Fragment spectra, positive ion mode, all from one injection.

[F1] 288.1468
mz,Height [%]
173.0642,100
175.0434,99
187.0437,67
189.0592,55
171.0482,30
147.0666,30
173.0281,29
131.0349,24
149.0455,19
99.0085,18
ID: Low-mass fragments fit 99.0085 C4H3O3+. No confident formula. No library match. Retention 462 s.

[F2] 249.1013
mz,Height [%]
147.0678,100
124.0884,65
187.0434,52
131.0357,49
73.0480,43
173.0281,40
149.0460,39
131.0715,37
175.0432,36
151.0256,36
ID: No confident formula. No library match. Retention 463 s.

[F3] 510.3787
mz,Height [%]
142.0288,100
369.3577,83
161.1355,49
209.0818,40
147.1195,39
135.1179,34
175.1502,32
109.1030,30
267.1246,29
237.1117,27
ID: Best ion formula, uncertain: C29H52NO6+. Retention 465 s.

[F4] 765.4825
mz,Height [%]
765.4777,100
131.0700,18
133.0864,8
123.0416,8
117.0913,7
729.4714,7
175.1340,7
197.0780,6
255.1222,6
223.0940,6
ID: Low-mass fragments fit 133.0864 C6H13O3+, 117.0913 C6H13O2+. No confident formula. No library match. Retention 473 s.

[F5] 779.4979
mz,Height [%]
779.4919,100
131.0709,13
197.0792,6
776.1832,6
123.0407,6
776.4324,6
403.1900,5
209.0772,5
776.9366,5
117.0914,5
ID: Low-mass fragments fit 117.0914 C6H13O2+. No confident formula. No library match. Retention 500 s.

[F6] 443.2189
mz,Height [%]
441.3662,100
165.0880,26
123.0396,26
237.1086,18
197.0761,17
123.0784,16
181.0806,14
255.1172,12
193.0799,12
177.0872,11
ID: No confident formula. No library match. Retention 528 s.

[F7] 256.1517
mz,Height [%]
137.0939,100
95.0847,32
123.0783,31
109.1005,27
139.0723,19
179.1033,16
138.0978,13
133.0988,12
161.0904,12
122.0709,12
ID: Low-mass fragments fit 109.1005 C8H13+. No confident formula. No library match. Retention 533 s.

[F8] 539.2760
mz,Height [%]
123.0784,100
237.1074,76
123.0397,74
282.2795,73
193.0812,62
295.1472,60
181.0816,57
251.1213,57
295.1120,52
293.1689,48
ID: No confident formula. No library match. Retention 558 s.

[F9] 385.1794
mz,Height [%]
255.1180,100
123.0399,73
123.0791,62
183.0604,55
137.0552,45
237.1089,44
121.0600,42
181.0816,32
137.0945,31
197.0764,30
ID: No confident formula. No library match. Retention 572 s.

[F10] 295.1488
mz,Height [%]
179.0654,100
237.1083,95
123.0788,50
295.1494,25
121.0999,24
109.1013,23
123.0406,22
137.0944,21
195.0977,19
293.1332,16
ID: Best ion formula, uncertain: C11H23N2O7+. This spectrum alone may not be enough to confirm it. Estimated probability 0.56. Retention 577 s.
Peak assignments: m/z 109.1013 C8H13+; m/z 121.0999 C9H13+; m/z 123.0406 C2H7N2O4+; m/z 179.0654 C5H11N2O5+; m/z 195.0977 C6H15N2O5+; m/z 237.1083 C8H17N2O6+ loss of C3H6O; m/z 295.1494 C11H23N2O7+ (precursor)
Candidates for C11H22N2O7 [M+H]+, with the chance of each: NCCCC(NCC(=O)C(O)C(O)C(O)CO)C(=O)O: 0.10; NC(CCCNCC(=O)C(O)C(O)C(O)CO)C(=O)O (in silico): 0.04; something else: 0.86

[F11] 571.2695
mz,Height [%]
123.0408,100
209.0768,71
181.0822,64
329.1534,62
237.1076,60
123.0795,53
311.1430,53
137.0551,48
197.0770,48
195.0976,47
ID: No confident formula. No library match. Retention 585 s.

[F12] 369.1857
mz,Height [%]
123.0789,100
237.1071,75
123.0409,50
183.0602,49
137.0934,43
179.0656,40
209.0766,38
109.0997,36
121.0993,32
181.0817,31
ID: Best ion formula, uncertain: C17H30NaO7+. A better scan would help confirm this. Estimated probability 0.76. Retention 593 s.
Peak assignments: m/z 123.0409 C5H8NaO2+; m/z 137.0934 C7H14NaO+; m/z 181.0817 C8H14NaO3+; m/z 209.0766 C9H14NaO4+

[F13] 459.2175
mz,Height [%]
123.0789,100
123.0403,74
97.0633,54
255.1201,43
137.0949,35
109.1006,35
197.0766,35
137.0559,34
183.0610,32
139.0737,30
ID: Low-mass fragments fit 109.1006 C8H13+. No confident formula. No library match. Retention 594 s.

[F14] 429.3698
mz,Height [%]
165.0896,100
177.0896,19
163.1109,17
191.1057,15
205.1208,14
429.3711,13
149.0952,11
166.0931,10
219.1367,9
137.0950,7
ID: Best ion formula, uncertain: C29H49O2+. Estimated probability 0.58. Retention 605 s.
Peak assignments: m/z 137.0950 C9H13O+; m/z 149.0952 C10H13O+; m/z 163.1109 C11H15O+; m/z 165.0896 C10H13O2+; m/z 177.0896 C11H13O2+; m/z 191.1057 C12H15O2+; m/z 205.1208 C13H17O2+; m/z 219.1367 C14H19O2+; m/z 429.3711 C29H49O2+ (precursor)
Candidates, with the chance of each: Cc1c(C)c2c(c(C)c1O)C=CC(C)(CCCC(C)CCCC(C)CCCC(C)C)O2 as [M+H]+: 0.30; Tocopherylquinone, CC1=C(C)C(=O)C(CCC(C)(O)CCCC(C)CCCC(C)CCCC(C)C)=C(C)C1=O as [M+H-H2O]+: 0.07; something else: 0.63

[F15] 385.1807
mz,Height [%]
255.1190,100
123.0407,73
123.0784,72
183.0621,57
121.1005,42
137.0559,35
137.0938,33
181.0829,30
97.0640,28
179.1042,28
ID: Low-mass fragments fit 121.1005 C9H13+. Candidate ion formulas, none certain: C17H30NaO8+ 0.09. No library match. Retention 605 s.

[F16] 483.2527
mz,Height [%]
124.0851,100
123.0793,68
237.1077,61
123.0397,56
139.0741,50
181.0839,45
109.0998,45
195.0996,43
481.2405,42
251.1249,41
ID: No confident formula. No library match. Retention 606 s.

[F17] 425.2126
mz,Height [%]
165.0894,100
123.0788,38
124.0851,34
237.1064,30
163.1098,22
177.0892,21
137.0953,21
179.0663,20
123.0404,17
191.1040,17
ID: Ion C20H34NaO8+, likely [M+Na]+ of C20H34O8; structure open. A better scan would help confirm this. Estimated probability 0.75. Retention 610 s.
Peak assignments: m/z 123.0404 C5H8NaO2+; m/z 137.0953 C9H13O+; m/z 163.1098 C9H16NaO+; m/z 179.0663 C8H12NaO3+; m/z 191.1040 C10H16NaO2+

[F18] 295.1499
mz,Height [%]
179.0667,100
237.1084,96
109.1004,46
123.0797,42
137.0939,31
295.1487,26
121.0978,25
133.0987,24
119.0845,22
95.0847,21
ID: Best ion formula, uncertain: C14H24NaO5+. May be an in-source fragment. Estimated probability 0.59. Retention 612 s.
Peak assignments: m/z 95.0847 C7H11+; m/z 109.1004 C8H13+; m/z 119.0845 C9H11+; m/z 137.0939 C7H14NaO+; m/z 179.0667 C8H12NaO3+; m/z 237.1084 C11H18NaO4+ loss of C3H6O; m/z 295.1487 C14H24NaO5+ (precursor)

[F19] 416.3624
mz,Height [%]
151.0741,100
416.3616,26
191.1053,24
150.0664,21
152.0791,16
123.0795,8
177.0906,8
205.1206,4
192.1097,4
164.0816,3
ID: Candidate ion formulas, none certain: C26H46N3O+ 0.18. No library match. Retention 616 s.

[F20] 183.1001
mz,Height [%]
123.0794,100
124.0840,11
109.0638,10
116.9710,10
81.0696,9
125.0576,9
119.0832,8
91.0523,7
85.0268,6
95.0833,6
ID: Best ion formula, uncertain: C10H15O3+. A better scan would help confirm this. Estimated probability 0.85. Retention 620 s.
Peak assignments: m/z 81.0696 C6H9+; m/z 109.0638 C7H9O+ loss of C3H6O2

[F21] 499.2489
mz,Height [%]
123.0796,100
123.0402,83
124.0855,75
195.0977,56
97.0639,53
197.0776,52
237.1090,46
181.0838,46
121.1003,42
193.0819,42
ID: Best ion formula, uncertain: C23H40NaO10+. Estimated probability 0.56. Retention 622 s.
Peak assignments: m/z 97.0639 C6H9O+; m/z 121.1003 C9H13+; m/z 123.0402 C5H8NaO2+; m/z 181.0838 C8H14NaO3+; m/z 193.0819 C9H14NaO3+; m/z 195.0977 C9H16NaO3+; m/z 197.0776 C8H14NaO4+; m/z 237.1090 C11H18NaO4+

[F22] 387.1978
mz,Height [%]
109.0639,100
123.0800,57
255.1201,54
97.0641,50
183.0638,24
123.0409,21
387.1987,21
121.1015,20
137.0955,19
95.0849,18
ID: Low-mass fragments fit 121.1015 C9H13+, 95.0849 C7H11+. No confident formula. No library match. Retention 623 s.

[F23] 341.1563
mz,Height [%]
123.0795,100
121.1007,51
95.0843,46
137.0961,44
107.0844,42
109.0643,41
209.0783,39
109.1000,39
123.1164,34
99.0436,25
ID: Best ion formula, uncertain: C15H26NaO7+. This spectrum alone may not be enough to confirm it. Estimated probability 0.68. Retention 627 s.
Peak assignments: m/z 95.0843 C7H11+; m/z 99.0436 C5H7O2+; m/z 107.0844 C8H11+; m/z 109.0643 C7H9O+; m/z 109.1000 C8H13+; m/z 121.1007 C9H13+; m/z 123.1164 C9H15+; m/z 137.0961 C9H13O+; m/z 209.0783 C9H14NaO4+

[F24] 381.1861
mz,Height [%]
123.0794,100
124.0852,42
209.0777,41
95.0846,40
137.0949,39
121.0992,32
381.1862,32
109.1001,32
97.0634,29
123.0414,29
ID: Ion C18H30NaO7+, likely [M+Na]+ of C18H30O7; structure open. A better scan would help confirm this. Estimated probability 0.80. Retention 628 s.
Peak assignments: m/z 95.0846 C7H11+; m/z 97.0634 C6H9O+; m/z 109.1001 C8H13+; m/z 123.0414 C5H8NaO2+; m/z 137.0949 C9H13O+; m/z 209.0777 C9H14NaO4+; m/z 381.1862 C18H30NaO7+ (precursor)

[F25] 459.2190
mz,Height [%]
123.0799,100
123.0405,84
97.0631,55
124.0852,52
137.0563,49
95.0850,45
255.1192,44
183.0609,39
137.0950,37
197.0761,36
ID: Best ion formula, uncertain: C20H36NaO10+. This ion alone may not settle the call. Estimated probability 0.85. Retention 628 s.
Peak assignments: m/z 95.0850 C7H11+; m/z 97.0631 C4H10NaO+; m/z 123.0405 C5H8NaO2+; m/z 137.0563 C6H10NaO2+; m/z 137.0950 C9H13O+; m/z 183.0609 C7H12NaO4+; m/z 255.1192 C11H20NaO5+

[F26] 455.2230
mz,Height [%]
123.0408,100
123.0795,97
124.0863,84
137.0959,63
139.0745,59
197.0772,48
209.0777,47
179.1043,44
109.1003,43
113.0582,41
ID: Ion C21H36NaO9+, likely [M+Na]+ of C21H36O9; structure open. A better scan would help confirm this. Estimated probability 0.82. Retention 629 s.
Peak assignments: m/z 109.1003 C8H13+; m/z 123.0408 C5H8NaO2+; m/z 137.0959 C9H13O+; m/z 139.0745 C8H11O2+; m/z 179.1043 C9H16NaO2+; m/z 197.0772 C8H14NaO4+; m/z 209.0777 C9H14NaO4+

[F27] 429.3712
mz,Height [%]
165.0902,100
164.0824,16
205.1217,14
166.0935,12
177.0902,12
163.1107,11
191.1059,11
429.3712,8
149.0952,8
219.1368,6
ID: Ion C29H49O2+, likely [M+H]+ of C29H48O2; structure open. Class: Prenol lipids. Estimated probability 0.74. Retention 633 s.
Peak assignments: m/z 149.0952 C10H13O+; m/z 163.1107 C11H15O+; m/z 164.0824 C10H12O2+•; m/z 165.0902 C10H13O2+; m/z 177.0902 C11H13O2+; m/z 191.1059 C12H15O2+; m/z 205.1217 C13H17O2+; m/z 219.1368 C14H19O2+; m/z 429.3712 C29H49O2+ (precursor)
Candidates for C29H48O2 [M+H]+, with the chance of each: C=C(C)CCCC(C)CCCC(C)CCCC1(C)CCc2c(C)c(O)c(C)c(C)c2O1: 0.30; C=C(C)C(CCC(C)CCCC(C)C)CCC1(C)CCc2c(C)c(O)c(C)c(C)c2O1: 0.03; something else: 0.67

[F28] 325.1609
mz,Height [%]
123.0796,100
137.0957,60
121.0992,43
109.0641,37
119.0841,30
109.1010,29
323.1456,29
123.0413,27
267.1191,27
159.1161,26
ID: Low-mass fragments fit 159.1161 C12H15+, 109.1010 C8H13+. No confident formula. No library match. Retention 634 s.

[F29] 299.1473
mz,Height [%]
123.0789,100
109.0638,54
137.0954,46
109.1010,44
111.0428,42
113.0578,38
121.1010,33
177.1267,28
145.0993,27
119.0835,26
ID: Best ion formula, uncertain: C15H23O6+. Estimated probability 0.75. Retention 634 s.
Peak assignments: m/z 109.0638 C7H9O+; m/z 109.1010 C8H13+; m/z 111.0428 C6H7O2+; m/z 121.1010 C9H13+; m/z 137.0954 C9H13O+; m/z 177.1267 C12H17O+

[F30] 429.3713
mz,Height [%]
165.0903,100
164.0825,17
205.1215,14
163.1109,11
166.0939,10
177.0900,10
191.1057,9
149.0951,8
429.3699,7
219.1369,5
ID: Ion C29H49O2+, likely [M+H]+ of C29H48O2; structure open. Class: Prenol lipids. Estimated probability 0.74. Retention 634 s.
Peak assignments: m/z 149.0951 C10H13O+; m/z 163.1109 C11H15O+; m/z 164.0825 C10H12O2+•; m/z 165.0903 C10H13O2+; m/z 177.0900 C11H13O2+; m/z 191.1057 C12H15O2+; m/z 205.1215 C13H17O2+; m/z 219.1369 C14H19O2+; m/z 429.3699 C29H49O2+ (precursor)
Candidates for C29H48O2 [M+H]+, with the chance of each: C=C(C)CCCC(C)CCCC(C)CCCC1(C)CCc2c(C)c(O)c(C)c(C)c2O1: 0.30; C=C(C)C(CCC(C)CCCC(C)C)CCC1(C)CCc2c(C)c(O)c(C)c(C)c2O1: 0.03; something else: 0.67

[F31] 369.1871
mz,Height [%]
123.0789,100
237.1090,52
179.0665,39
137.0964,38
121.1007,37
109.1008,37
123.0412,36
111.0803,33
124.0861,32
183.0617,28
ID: Ion C17H30NaO7+, likely [M+Na]+ of C17H30O7; structure open. A better scan would help confirm this. Estimated probability 0.72. Retention 635 s.
Peak assignments: m/z 109.1008 C8H13+; m/z 111.0803 C7H11O+; m/z 121.1007 C9H13+; m/z 123.0412 C5H8NaO2+; m/z 137.0964 C9H13O+; m/z 179.0665 C8H12NaO3+; m/z 183.0617 C7H12NaO4+; m/z 237.1090 C11H18NaO4+

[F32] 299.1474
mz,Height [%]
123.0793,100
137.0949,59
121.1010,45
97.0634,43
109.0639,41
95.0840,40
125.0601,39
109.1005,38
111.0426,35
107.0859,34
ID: Best ion formula, uncertain: C15H23O6+. Estimated probability 0.75. Retention 636 s.
Peak assignments: m/z 97.0634 C6H9O+; m/z 107.0859 C8H11+; m/z 109.0639 C7H9O+; m/z 109.1005 C8H13+; m/z 111.0426 C6H7O2+; m/z 121.1010 C9H13+; m/z 125.0601 C7H9O2+; m/z 137.0949 C9H13O+

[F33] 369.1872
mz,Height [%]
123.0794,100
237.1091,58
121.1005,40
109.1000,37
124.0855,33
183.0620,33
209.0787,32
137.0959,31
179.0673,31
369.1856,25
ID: Best ion formula, uncertain: C17H30NaO7+. A better scan would help confirm this. Estimated probability 0.64. Retention 640 s.
Peak assignments: m/z 109.1000 C8H13+; m/z 121.1005 C9H13+; m/z 137.0959 C9H13O+; m/z 179.0673 C8H12NaO3+; m/z 183.0620 C7H12NaO4+; m/z 209.0787 C9H14NaO4+; m/z 237.1091 C11H18NaO4+; m/z 369.1856 C17H30NaO7+ (precursor)

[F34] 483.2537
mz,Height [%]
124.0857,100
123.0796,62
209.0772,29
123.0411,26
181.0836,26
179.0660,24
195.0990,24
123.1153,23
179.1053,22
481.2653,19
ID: No confident formula. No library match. Retention 640 s.

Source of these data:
Sample origin: Homo sapiens
Instrument: maXis
Preparation in this study: Dry fecal swabs extracted with 90% ethanol, resuspended in 50% methanol; internal standards sulfonamides; C18 reverse-phase UHPLC, Bruker maXis Impact HD, positive ESI.
Sample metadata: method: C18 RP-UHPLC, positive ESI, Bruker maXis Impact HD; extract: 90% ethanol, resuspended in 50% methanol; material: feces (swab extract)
Dataset: feeding study
